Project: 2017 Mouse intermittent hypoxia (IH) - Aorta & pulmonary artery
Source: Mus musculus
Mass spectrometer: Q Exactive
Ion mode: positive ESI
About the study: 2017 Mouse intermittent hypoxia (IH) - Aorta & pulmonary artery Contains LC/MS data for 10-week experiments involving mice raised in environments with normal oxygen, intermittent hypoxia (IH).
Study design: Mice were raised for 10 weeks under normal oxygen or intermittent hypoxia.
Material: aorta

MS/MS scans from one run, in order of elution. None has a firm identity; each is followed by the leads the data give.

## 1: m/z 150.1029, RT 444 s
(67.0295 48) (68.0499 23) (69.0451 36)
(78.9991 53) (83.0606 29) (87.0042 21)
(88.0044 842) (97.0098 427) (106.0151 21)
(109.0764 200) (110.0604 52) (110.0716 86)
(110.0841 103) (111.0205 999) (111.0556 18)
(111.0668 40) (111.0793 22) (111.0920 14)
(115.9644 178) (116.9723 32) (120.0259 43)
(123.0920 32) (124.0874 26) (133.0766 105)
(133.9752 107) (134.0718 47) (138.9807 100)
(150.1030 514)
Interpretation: Tentative composition C8H12N3+. May be an in-source fragment. Much of the strong signal is not assigned to this ion.

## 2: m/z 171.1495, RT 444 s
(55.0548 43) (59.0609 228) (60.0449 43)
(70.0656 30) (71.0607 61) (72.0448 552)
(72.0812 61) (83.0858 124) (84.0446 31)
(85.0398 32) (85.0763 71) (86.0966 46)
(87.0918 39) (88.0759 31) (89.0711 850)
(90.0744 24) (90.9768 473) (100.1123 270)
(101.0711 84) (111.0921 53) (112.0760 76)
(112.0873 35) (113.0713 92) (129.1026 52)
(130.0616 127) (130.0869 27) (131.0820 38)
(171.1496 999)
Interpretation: C9H19N2O+; most likely C9H18N2O as [M+H]+. No structure assigned. Confidence 0.82.
Peaks:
55.0548 = C4H7+
59.0609 = C2H7N2+
60.0449 = C2H6NO+
71.0607 = C3H7N2+
72.0448 = C3H6NO+ (C6H13N lost)
72.0812 = C4H10N+ (C5H9NO lost)
83.0858 = C6H11+ (C3H8N2O lost)
85.0763 = C4H9N2+ (C5H10O lost)
86.0966 = C5H12N+ (C4H7NO lost)
87.0918 = C4H11N2+ (C5H8O lost)
89.0711 = C3H9N2O+ (C6H10 lost)
100.1123 = C6H14N+ (C3H5NO lost)
101.0711 = C4H9N2O+ (C5H10 lost)
111.0921 = C6H11N2+ (C3H8O lost)
112.0760 = C6H10NO+ (C3H9N lost)
113.0713 = C5H9N2O+ (C4H10 lost)
129.1026 = C6H13N2O+ (C3H6 lost)
171.1496 = C9H19N2O+ (precursor)
Structure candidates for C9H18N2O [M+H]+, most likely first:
3-Cyclohexyl-1,1-dimethylurea, CN(C)C(=O)NC1CCCCC1 (0.06)
3-amino-N-cyclohexylpropanamide, NCCC(=O)NC1CCCCC1 (0.06)
other (0.88)

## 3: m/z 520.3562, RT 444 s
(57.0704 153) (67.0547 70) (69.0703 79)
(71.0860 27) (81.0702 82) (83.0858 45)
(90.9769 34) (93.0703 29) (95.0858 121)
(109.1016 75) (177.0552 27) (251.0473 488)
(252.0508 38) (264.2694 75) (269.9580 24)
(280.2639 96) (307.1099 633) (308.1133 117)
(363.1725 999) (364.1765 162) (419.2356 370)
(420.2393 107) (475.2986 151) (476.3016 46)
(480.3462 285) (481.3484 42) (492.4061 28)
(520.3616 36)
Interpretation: Tentatively bis(2,4-ditert-butylphenyl) ethyl phosphate, CCOP(=O)(Oc1ccc(C(C)(C)C)cc1C(C)(C)C)Oc1ccc(C(C)(C)C)cc1C(C)(C)C (C30H47O4P, [M+NH4]+). Confidence 0.54.
Peaks:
57.0704 = C4H9+
67.0547 = C5H7+
69.0703 = C5H9+
81.0702 = C6H9+
83.0858 = C6H11+
95.0858 = C7H11+
109.1016 = C8H13+
251.0473 = C12H12O4P+
264.2694 = C18H34N+
280.2639 = C18H34NO+
307.1099 = C16H20O4P+
363.1725 = C20H28O4P+
419.2356 = C24H36O4P+
475.2986 = C28H44O4P+ (C2H7N lost)
520.3616 = C30H51NO4P+ (precursor)
Structure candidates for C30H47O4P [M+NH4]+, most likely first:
bis(2,4-ditert-butylphenyl) ethyl phosphate, CCOP(=O)(Oc1ccc(C(C)(C)C)cc1C(C)(C)C)Oc1ccc(C(C)(C)C)cc1C(C)(C)C (0.54)
other (0.46)

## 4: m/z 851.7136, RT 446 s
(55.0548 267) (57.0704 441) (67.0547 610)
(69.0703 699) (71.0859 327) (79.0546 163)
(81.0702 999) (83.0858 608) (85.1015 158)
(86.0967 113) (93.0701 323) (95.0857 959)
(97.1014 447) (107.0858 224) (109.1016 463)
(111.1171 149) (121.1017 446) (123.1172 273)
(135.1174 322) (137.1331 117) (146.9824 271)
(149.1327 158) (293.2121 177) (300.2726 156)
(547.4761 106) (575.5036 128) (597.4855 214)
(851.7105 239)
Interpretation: Low-mass fragments fit 149.1327 C11H17+, 137.1331 C10H17+, 135.1174 C10H15+, 123.1172 C9H15+, 121.1017 C9H13+, 111.1171 C8H15+, 109.1016 C8H13+, 107.0858 C8H11+, 97.1014 C7H13+, 95.0857 C7H11+, 93.0701 C7H9+, 86.0967 C5H12N+, 85.1015 C6H13+, 83.0858 C6H11+, 81.0702 C6H9+, 79.0546 C6H7+, 71.0859 C5H11+, 69.0703 C5H9+, 67.0547 C5H7+, 57.0704 C4H9+, 55.0548 C4H7+.

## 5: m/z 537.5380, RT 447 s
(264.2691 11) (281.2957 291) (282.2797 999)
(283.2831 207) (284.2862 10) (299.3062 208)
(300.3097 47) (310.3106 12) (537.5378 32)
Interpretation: Tentatively N-[2-(hexadecanoylamino)ethyl]hexadecanamide, CCCCCCCCCCCCCCCC(=O)NCCNC(=O)CCCCCCCCCCCCCCC or a related isomer (C34H68N2O2, [M+H]+). Confidence 0.68.
Peaks:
281.2957 = C18H37N2+
282.2797 = C18H36NO+
299.3062 = C18H39N2O+
537.5378 = C34H69N2O2+ (precursor)
Structure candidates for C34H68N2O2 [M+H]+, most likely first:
N-[2-(hexadecanoylamino)ethyl]hexadecanamide, CCCCCCCCCCCCCCCC(=O)NCCNC(=O)CCCCCCCCCCCCCCC (0.68)
other (0.32)

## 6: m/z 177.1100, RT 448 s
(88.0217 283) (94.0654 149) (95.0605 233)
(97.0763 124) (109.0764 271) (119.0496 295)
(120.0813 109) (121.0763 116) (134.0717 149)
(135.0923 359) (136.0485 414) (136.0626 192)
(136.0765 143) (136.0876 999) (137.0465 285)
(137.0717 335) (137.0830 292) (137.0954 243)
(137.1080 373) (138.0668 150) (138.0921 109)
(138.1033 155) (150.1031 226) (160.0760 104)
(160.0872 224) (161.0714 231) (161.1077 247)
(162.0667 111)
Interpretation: Low-mass fragments fit 109.0764 C6H9N2+, 97.0763 C5H9N2+, 95.0605 C5H7N2+, 94.0654 C6H8N+.

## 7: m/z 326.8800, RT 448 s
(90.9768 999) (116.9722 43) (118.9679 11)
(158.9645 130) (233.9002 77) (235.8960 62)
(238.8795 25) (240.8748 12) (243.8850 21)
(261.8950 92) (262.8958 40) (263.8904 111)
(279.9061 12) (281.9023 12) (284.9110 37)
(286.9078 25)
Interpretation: Reads as inorganic or metal-containing ion. Confidence 0.80.

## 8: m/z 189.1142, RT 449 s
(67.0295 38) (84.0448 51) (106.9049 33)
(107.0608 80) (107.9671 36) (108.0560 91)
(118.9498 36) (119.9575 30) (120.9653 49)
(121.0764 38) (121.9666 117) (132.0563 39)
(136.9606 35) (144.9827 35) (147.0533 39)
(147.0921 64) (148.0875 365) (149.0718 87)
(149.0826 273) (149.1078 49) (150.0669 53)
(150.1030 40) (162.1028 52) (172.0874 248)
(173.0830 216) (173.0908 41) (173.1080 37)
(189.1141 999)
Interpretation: Tentative composition C10H13N4+. A better scan would help confirm this. Confidence 0.84.
Peaks:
67.0295 = C3H3N2+
107.0608 = C6H7N2+ (C4H6N2 lost)
108.0560 = C5H6N3+ (C5H7N lost)
121.0764 = C7H9N2+ (C3H4N2 lost)
132.0563 = C7H6N3+ (C3H7N lost)
147.0921 = C9H11N2+ (CH2N2 lost)
148.0875 = C8H10N3+ (C2H3N lost)
149.0826 = C7H9N4+ (C3H4 lost)
149.1078 = C9H13N2+ (CN2 lost)
150.1030 = C8H12N3+ (C2HN lost)
162.1028 = C9H12N3+ (HCN lost)
172.0874 = C10H10N3+ (NH3 lost)
173.0830 = C9H9N4+ (CH4 lost)
189.1141 = C10H13N4+ (precursor)

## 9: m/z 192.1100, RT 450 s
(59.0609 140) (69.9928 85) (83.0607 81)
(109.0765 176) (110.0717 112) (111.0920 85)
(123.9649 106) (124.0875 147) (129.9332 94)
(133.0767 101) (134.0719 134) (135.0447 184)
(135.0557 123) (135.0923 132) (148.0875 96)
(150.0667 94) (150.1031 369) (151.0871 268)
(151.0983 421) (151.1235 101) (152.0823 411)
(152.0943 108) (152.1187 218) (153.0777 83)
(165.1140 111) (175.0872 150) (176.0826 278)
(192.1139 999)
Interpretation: Low-mass fragments fit 152.1187 C8H14N3+, 111.0920 C6H11N2+, 110.0717 C5H8N3+, 109.0765 C6H9N2+, 83.0607 C4H7N2+, 59.0609 C2H7N2+.

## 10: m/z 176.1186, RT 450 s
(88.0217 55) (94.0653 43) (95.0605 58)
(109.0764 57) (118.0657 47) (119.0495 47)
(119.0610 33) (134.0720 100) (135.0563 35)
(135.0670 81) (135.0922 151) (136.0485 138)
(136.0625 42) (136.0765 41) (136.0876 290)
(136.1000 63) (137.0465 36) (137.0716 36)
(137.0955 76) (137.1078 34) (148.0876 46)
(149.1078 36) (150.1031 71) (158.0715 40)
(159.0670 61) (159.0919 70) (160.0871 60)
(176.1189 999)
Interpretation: Tentative composition C10H14N3+. Confidence 0.83.
Peaks:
94.0653 = C6H8N+ (C4H6N2 lost)
95.0605 = C5H7N2+ (C5H7N lost)
109.0764 = C6H9N2+ (C4H5N lost)
118.0657 = C8H8N+ (C2H6N2 lost)
119.0610 = C7H7N2+ (C3H7N lost)
134.0720 = C7H8N3+ (C3H6 lost)
135.0922 = C8H11N2+ (C2H3N lost)
136.0876 = C7H10N3+ (C3H4 lost)
136.1000 = C8H12N2+•
137.0955 = C7H11N3+•
137.1078 = C8H13N2+ (C2HN lost)
148.0876 = C8H10N3+ (C2H4 lost)
149.1078 = C9H13N2+ (HCN lost)
150.1031 = C8H12N3+ (C2H2 lost)
159.0919 = C10H11N2+ (NH3 lost)
160.0871 = C9H10N3+ (CH4 lost)
176.1189 = C10H14N3+ (precursor)

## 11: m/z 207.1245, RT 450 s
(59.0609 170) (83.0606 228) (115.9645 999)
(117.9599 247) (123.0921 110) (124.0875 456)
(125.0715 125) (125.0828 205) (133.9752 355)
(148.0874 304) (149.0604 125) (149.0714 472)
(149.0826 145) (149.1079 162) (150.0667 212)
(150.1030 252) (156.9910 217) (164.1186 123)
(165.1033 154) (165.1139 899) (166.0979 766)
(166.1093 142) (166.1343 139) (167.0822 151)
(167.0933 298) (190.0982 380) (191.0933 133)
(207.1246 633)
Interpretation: Composition C10H15N4O+; not identified further. Another ion of the same compound would help confirm this. Confidence 0.97.
Peaks:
59.0609 = C2H7N2+
83.0606 = C4H7N2+
123.0921 = C7H11N2+ (C3H4N2O lost)
124.0875 = C6H10N3+ (C4H5NO lost)
125.0715 = C6H9N2O+ (C4H6N2 lost)
125.0828 = C5H9N4+ (C5H6O lost)
148.0874 = C8H10N3+ (C2H5NO lost)
149.0714 = C8H9N2O+ (C2H6N2 lost)
149.0826 = C7H9N4+ (C3H6O lost)
149.1079 = C9H13N2+ (CH2N2O lost)
150.0667 = C7H8N3O+ (C3H7N lost)
150.1030 = C8H12N3+ (C2H3NO lost)
164.1186 = C9H14N3+ (HNCO lost)
165.1033 = C9H13N2O+ (CH2N2 lost)
165.1139 = C8H13N4+ (C2H2O lost)
166.0979 = C8H12N3O+ (C2H3N lost)
167.0933 = C7H11N4O+ (C3H4 lost)
190.0982 = C10H12N3O+ (NH3 lost)
191.0933 = C9H11N4O+ (CH4 lost)
207.1246 = C10H15N4O+ (precursor)

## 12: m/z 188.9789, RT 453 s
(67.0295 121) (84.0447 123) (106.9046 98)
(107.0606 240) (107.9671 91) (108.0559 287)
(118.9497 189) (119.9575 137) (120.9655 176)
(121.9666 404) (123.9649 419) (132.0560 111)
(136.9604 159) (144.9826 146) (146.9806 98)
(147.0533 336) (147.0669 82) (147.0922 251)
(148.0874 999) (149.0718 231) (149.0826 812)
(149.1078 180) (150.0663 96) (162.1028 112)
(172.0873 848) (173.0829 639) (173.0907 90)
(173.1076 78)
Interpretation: Unassigned.

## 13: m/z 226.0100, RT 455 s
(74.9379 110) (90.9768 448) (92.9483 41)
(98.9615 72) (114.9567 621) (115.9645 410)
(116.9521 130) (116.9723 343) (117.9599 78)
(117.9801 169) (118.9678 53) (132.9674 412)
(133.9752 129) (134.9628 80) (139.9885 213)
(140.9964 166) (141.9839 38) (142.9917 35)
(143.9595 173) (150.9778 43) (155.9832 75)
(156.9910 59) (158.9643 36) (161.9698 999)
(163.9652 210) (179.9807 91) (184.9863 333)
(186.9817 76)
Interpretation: Reads as inorganic or metal-containing ion. Confidence 0.80.

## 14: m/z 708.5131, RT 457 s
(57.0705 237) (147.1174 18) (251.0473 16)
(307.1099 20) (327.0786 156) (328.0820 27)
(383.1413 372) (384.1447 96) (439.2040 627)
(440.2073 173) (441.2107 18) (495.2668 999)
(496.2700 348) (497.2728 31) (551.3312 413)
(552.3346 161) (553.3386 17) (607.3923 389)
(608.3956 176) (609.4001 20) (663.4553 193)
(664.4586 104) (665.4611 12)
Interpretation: Precursor loses C2H7N to 663.4553. Low-mass fragments fit 57.0705 C4H9+.

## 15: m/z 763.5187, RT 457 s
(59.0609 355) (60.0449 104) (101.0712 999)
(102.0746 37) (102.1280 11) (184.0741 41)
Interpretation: Low-mass fragments fit 101.0712 C4H9N2O+, 60.0449 C2H6NO+, 59.0609 C2H7N2+.

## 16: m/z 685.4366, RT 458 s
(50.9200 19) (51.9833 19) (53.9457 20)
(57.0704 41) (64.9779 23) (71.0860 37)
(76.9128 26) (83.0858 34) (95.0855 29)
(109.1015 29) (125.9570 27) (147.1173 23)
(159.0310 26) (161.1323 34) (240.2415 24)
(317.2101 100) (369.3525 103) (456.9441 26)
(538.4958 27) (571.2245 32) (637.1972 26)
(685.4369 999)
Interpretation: Composition C42H63NaO4P+; not identified further. Another ion of the same compound would help confirm this.

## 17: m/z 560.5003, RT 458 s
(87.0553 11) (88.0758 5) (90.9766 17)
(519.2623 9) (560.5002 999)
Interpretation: Composition C34H67NNaO3+; not identified further. Another ion of the same compound would help confirm this.

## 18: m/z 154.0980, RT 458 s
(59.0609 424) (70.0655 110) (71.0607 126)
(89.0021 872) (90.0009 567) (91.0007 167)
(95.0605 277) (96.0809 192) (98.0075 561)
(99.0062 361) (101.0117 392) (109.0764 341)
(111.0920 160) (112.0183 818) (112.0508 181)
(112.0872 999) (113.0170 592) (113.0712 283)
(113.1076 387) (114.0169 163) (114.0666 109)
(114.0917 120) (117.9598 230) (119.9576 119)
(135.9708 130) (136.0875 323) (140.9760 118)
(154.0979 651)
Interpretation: Tentatively N-Acetylhistamine, CC(=O)NCCc1c[nH]cn1 (C7H11N3O, [M+H]+). Much of the strong signal is not assigned to this ion.

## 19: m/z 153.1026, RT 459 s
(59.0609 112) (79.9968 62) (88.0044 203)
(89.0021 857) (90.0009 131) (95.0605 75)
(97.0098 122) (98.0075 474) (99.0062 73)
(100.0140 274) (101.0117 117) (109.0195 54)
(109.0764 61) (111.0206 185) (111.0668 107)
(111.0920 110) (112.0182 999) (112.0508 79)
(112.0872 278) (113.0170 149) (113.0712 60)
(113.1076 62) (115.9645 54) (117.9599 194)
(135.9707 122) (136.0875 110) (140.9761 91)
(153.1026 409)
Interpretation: Tentative composition C8H13N2O+. A better scan would help confirm this. Much of the strong signal is not assigned to this ion.
